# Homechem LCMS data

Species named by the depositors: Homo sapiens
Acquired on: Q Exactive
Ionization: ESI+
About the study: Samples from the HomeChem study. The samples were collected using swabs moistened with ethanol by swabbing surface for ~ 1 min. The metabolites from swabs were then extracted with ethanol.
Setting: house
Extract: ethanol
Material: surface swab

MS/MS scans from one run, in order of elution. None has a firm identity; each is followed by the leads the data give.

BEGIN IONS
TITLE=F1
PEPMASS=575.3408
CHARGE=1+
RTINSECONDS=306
125.096 100
189.112 86 C9H17O4+
97.101 70 C7H13+
227.128 66 C12H19O4+
369.227 32 C20H33O6+
387.237 32 C20H35O7+
107.085 20 C8H11+
415.232 20 C21H35O8+
245.138 17 C12H21O5+
171.101 17 C9H15O3+
83.086 17 C6H11+
153.091 16 C9H13O2+
539.321 16 C29H47O9+
79.054 11 C6H7+
END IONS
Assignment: Tentative composition C29H51O11+.

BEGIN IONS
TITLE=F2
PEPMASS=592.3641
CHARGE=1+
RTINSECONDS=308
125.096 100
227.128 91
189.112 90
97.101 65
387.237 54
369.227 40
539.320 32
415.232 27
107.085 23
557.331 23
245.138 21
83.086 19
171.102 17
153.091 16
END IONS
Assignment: Fragments with one fitting formula: 171.102 C9H15O3+, 107.085 C8H11+, 97.101 C7H13+, 83.086 C6H11+.

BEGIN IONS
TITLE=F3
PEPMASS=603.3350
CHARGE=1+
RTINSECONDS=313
227.128 100 C12H19O4+
125.096 77
189.112 67 C9H17O4+
97.101 54 C7H13+
397.222 44 C21H33O7+
415.232 43 C21H35O8+
153.091 28 C9H13O2+
107.085 17 C8H11+
83.086 16 C6H11+
245.138 14 C12H21O5+
171.101 14 C9H15O3+
567.316 14 C30H47O10+
379.211 12 C21H31O6+
585.324 11 C30H49O11+
END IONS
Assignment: Tentative composition C30H51O12+.

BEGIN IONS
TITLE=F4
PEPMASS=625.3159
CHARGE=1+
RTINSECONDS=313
625.319 100 C30H50NaO12+ (precursor)
437.214 28 C21H34NaO8+
211.094 24 C9H16NaO4+
227.128 12 C12H19O4+
125.096 10
97.101 7 C7H13+
189.112 6 C9H17O4+
107.085 3 C8H11+
135.080 2
230.248 2
83.086 2 C6H11+
81.070 2 C6H9+
79.054 2 C6H7+
109.101 1 C8H13+
END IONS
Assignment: Tentative composition C30H50NaO12+.

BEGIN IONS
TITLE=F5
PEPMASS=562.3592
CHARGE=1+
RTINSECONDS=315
95.085 100 C7H11+
125.096 86
97.101 70 C7H13+
227.127 68 C12H19O4+
527.321 68 C28H47O9+
189.112 68 C9H17O4+
385.221 63 C20H33O7+
369.227 38 C20H33O6+
109.101 35 C8H13+
83.086 35 C6H11+
107.085 32 C8H11+
79.054 23 C6H7+
111.080 23 C7H11O+
81.070 22 C6H9+
END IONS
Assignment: Tentative composition C28H52NO10+.

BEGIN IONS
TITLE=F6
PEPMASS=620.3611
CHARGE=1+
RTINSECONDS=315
227.128 100 C12H19O4+
125.096 75
189.112 54 C9H17O4+
97.101 47 C7H13+
415.231 39 C21H35O8+
109.101 29 C8H13+
107.086 25 C8H11+
397.218 25
83.085 19 C6H11+
245.138 19 C12H21O5+
81.070 18 C6H9+
93.070 18 C7H9+
585.328 18 C30H49O11+
153.091 17 C9H13O2+
END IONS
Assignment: Tentative composition C30H54NO12+.

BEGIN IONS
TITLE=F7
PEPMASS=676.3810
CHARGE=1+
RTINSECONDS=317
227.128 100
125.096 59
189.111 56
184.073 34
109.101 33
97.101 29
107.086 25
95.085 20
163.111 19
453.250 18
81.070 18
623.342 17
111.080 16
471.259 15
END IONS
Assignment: Ranked ion formulas (unconfirmed): C33H59NO11P+, score 0.33. Fragments with one fitting formula: 111.080 C7H11O+, 109.101 C8H13+, 107.086 C8H11+, 97.101 C7H13+, 95.085 C7H11+, 81.070 C6H9+.

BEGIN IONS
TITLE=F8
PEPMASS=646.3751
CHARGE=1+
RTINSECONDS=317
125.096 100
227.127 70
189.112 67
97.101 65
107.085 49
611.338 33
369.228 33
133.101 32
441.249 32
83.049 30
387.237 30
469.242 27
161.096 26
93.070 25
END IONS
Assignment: Ranked ion formulas (unconfirmed): C36H56NO7S+, score 0.14; C39H52NO7+, score 0.10. Precursor loses H2O + NH3 to 611.338. Fragments with one fitting formula: 133.101 C10H13+, 107.085 C8H11+, 97.101 C7H13+, 93.070 C7H9+, 83.049 C5H7O+.

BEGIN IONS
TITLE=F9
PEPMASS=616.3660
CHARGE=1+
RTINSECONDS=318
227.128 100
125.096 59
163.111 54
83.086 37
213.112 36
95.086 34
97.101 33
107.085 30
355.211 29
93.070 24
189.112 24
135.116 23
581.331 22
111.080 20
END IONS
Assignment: Ranked ion formulas (unconfirmed): C35H54NO6S+, score 0.12. Fragments with one fitting formula: 163.111 C11H15O+, 135.116 C10H15+, 111.080 C7H11O+, 107.085 C8H11+, 97.101 C7H13+, 95.086 C7H11+, 93.070 C7H9+, 83.086 C6H11+.

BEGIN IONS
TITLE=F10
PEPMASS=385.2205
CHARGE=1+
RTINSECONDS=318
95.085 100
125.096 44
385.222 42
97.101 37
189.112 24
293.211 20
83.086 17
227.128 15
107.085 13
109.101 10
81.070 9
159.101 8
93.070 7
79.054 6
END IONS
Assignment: Ranked ion formulas (unconfirmed): C20H33O7+, score 0.38. Fragments with one fitting formula: 159.101 C8H15O3+, 109.101 C8H13+, 107.085 C8H11+, 97.101 C7H13+, 95.085 C7H11+, 93.070 C7H9+, 83.086 C6H11+, 81.070 C6H9+, 79.054 C6H7+.

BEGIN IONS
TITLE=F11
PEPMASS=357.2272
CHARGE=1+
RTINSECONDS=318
83.086 100 C6H11+
175.096 47 C8H15O4+
111.080 47 C7H11O+
357.228 42 C19H33O6+ (precursor)
127.111 33 C8H15O+
109.101 24 C8H13+
157.086 19 C8H13O3+
95.085 13 C7H11+
93.070 10 C7H9+
213.112 9 C11H17O4+
129.091 8 C7H13O2+
107.086 8 C8H11+
139.075 8 C8H11O2+
119.085 7 C9H11+
END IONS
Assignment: Tentative composition C19H33O6+. A better scan would help confirm this. Confidence 0.80.

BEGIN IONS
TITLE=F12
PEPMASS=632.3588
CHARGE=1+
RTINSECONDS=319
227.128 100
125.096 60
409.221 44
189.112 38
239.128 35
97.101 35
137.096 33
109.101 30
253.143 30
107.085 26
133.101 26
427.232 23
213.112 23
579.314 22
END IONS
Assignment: Fragments with one fitting formula: 137.096 C9H13O+, 133.101 C10H13+, 109.101 C8H13+, 107.085 C8H11+, 97.101 C7H13+.

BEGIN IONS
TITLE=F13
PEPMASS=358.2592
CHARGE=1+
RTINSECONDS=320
149.096 100 C10H13O+
121.065 43 C8H9O+
109.065 15 C7H9O+
107.085 14 C8H11+
207.138 12
85.029 12 C4H5O2+
147.081 11 C10H11O+
95.085 10 C7H11+
99.044 10 C5H7O2+
119.086 9 C9H11+
159.117 9 C12H15+
105.070 9 C8H9+
83.049 8 C5H7O+
109.101 8 C8H13+
END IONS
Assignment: Tentative composition C19H36NO5+. This ion alone may not settle the call. Confidence 0.57.

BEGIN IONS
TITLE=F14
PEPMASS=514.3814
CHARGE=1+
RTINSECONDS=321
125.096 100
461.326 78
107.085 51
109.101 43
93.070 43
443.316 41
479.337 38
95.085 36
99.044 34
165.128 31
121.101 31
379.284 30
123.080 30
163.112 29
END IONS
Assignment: Fragments with one fitting formula: 165.128 C11H17O+, 163.112 C11H15O+, 123.080 C8H11O+, 109.101 C8H13+, 107.085 C8H11+, 99.044 C5H7O2+, 95.085 C7H11+, 93.070 C7H9+.

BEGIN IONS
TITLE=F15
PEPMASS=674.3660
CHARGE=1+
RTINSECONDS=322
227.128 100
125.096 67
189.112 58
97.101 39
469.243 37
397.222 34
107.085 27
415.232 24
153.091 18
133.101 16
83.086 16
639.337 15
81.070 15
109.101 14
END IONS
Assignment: Ranked ion formulas (unconfirmed): C33H57NO11P+, score 0.46. Fragments with one fitting formula: 133.101 C10H13+, 109.101 C8H13+, 107.085 C8H11+, 97.101 C7H13+, 83.086 C6H11+, 81.070 C6H9+.

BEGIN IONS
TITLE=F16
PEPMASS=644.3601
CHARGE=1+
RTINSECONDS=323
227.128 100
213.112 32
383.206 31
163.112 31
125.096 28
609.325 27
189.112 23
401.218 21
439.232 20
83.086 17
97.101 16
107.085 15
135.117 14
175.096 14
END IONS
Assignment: Fragments with one fitting formula: 163.112 C11H15O+, 135.117 C10H15+, 107.085 C8H11+, 97.101 C7H13+, 83.086 C6H11+.

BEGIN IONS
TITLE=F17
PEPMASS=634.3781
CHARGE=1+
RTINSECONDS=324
227.128 100 C12H19O4+
125.096 75
189.112 62 C9H17O4+
97.101 51 C7H13+
411.237 46 C22H35O7+
429.248 46 C22H37O8+
241.143 39 C13H21O4+
203.127 35 C10H19O4+
139.112 33 C9H15O+
415.232 27 C21H35O8+
121.101 25
581.329 23 C31H49O10+
397.221 23 C21H33O7+
599.341 22 C31H51O11+
END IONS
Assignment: Tentative composition C31H56NO12+.

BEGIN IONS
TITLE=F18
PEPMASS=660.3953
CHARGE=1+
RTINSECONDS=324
227.127 100 C12H19O4+
125.096 61
109.101 44 C8H13+
163.112 42 C11H15O+
97.101 37 C7H13+
265.143 34 C15H21O4+
189.111 31 C9H17O4+
107.085 30 C8H11+
95.085 30 C7H11+
399.238 28 C21H35O7+
81.070 26 C6H9+
83.049 25 C5H7O+
93.070 24 C7H9+
135.117 23 C10H15+
END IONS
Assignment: Tentative composition C33H58NO12+. Confidence 0.56.

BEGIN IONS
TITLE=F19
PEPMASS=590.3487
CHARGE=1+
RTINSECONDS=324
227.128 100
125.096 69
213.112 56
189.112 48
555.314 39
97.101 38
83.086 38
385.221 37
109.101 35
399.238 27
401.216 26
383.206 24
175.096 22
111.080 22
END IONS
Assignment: Fragments with one fitting formula: 111.080 C7H11O+, 109.101 C8H13+, 97.101 C7H13+, 83.086 C6H11+.

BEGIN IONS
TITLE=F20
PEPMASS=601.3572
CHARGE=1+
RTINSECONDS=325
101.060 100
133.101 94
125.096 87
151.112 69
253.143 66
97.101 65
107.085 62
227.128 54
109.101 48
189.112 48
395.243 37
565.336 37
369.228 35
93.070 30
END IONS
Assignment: Ranked ion formulas (unconfirmed): C31H53O11+, score 0.84. Under C31H53O11+: assigned ions: 565.336 C31H49O9+, 395.243 C22H35O6+, 369.228 C20H33O6+, 253.143 C14H21O4+, 227.128 C12H19O4+, 189.112 C9H17O4+, 151.112 C10H15O+, 133.101 C10H13+, 109.101 C8H13+, 107.085 C8H11+, 101.060 C5H9O2+, 97.101 C7H13+, 93.070 C7H9+. Precursor loses 2 H2O to 565.336.

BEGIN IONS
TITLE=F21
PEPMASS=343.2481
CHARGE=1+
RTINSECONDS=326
189.127 100
107.086 53 C8H11+
105.034 47 C7H5O+
125.096 46
81.070 41 C6H9+
97.101 39 C7H13+
109.101 39 C8H13+
121.101 36
95.085 32 C7H11+
149.132 31 C11H17+
93.070 29 C7H9+
147.116 27 C11H15+
119.086 26 C9H11+
149.059 26 C9H9O2+
END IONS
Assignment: Likely formula C19H34O5 ([M+H]+, ion C19H35O5+). A better scan would help confirm this. Confidence 0.77.

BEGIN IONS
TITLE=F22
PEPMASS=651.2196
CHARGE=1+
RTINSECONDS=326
337.104 100 C18H18NaO5+
463.281 53
107.085 20 C8H11+
125.096 17
149.059 16 C9H9O2+
95.086 16 C7H11+
105.034 12 C7H5O+
93.070 11 C7H9+
97.101 11 C7H13+
109.065 11 C7H9O+
99.044 10 C5H7O2+
119.085 10 C9H11+
81.070 10 C6H9+
145.101 10 C11H13+
END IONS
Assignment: Tentative composition C36H36NaO10+. Confidence 0.77.

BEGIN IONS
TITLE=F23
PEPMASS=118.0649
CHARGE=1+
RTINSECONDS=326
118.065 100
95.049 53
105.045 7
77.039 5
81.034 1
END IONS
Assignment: Tentative composition C8H8N+.

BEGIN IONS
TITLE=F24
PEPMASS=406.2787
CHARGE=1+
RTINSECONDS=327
201.148 100 C11H21O3+
227.128 60
245.138 55 C12H21O5+
125.096 54
189.112 48 C9H17O4+
97.101 34 C7H13+
371.242 30 C20H35O6+
127.112 25 C8H15O+
109.101 11 C8H13+
107.086 11 C8H11+
171.102 10 C9H15O3+
83.086 9 C6H11+
303.160 8
153.091 6 C9H13O2+
END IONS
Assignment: Tentative composition C20H40NO7+.

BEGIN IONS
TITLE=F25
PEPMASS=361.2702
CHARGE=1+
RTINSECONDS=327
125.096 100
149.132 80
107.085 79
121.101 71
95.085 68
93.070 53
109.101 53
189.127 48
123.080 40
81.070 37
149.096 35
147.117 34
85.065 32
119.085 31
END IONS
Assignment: Ranked ion formulas (unconfirmed): C18H37N2O5+, score 0.88. Top candidate: [M+H]+ of C18H36N2O5. Under C18H37N2O5+: fragment formulas: 189.127 C13H17O+, 149.132 C11H17+, 149.096 C10H13O+, 147.117 C11H15+, 123.080 C8H11O+, 119.085 C9H11+, 109.101 C8H13+, 107.085 C8H11+, 95.085 C7H11+, 93.070 C7H9+, 85.065 C5H9O+, 81.070 C6H9+.

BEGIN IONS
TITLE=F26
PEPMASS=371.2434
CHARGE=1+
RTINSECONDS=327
125.096 100
97.101 96 C7H13+
371.242 95 C20H35O6+ (precursor)
109.101 71 C8H13+
189.112 50 C9H17O4+
127.112 36 C8H15O+
107.085 34 C8H11+
83.086 34 C6H11+
227.127 21 C12H19O4+
79.054 20 C6H7+
81.070 18 C6H9+
173.117 13 C9H17O3+
171.101 11 C9H15O3+
95.085 10 C7H11+
END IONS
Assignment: Likely formula C20H34O6 ([M+H]+, ion C20H35O6+). Confidence 0.81.

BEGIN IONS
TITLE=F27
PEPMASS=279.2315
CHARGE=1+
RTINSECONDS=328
95.085 100 C7H11+
81.070 64 C6H9+
107.085 59 C8H11+
109.101 55 C8H13+
121.101 54
279.232 53 C18H31O2+ (precursor)
93.070 44 C7H9+
203.179 42 C15H23+
135.117 39 C10H15+
99.044 39 C5H7O2+
141.091 37 C8H13O2+
147.117 34 C11H15+
243.211 33 C18H27+
133.101 32 C10H13+
END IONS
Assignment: Probably FA 18:3, C18H30O2, as [M+H]+. Confidence 0.79.

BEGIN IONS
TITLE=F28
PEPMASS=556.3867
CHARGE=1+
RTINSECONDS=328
155.010 100
98.984 52
314.277 49
93.070 39 C7H9+
107.085 39 C8H11+
125.096 36
109.101 32 C8H13+
95.085 32 C7H11+
81.070 29 C6H9+
123.080 26 C8H11O+
211.133 26 C12H19O3+
109.065 23 C7H9O+
99.044 22 C5H7O2+
293.209 19
END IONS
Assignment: Tentative composition C30H54NO8+. This ion alone may not settle the call. Confidence 0.64.

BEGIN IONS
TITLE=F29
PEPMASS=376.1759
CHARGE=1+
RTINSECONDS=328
149.060 100 C9H9O2+
105.033 14 C7H5O+ benzoyl
119.085 9 C9H11+
91.054 7 C7H7+
107.085 6 C8H11+
133.101 5 C10H13+
105.070 4 C8H9+
93.070 4 C7H9+
109.064 4
95.085 4
99.044 4
95.050 4
123.080 4
END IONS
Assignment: [M+NH4]+ of C20H22O6, probably Triethylene glycol dibenzoate, O=C(OCCOCCOCCOC(=O)c1ccccc1)c1ccccc1. Confidence 0.82.
Structure candidates for C20H22O6 [M+NH4]+, most likely first: Triethylene glycol dibenzoate, O=C(OCCOCCOCCOC(=O)c1ccccc1)c1ccccc1 0.82 | something else 0.18
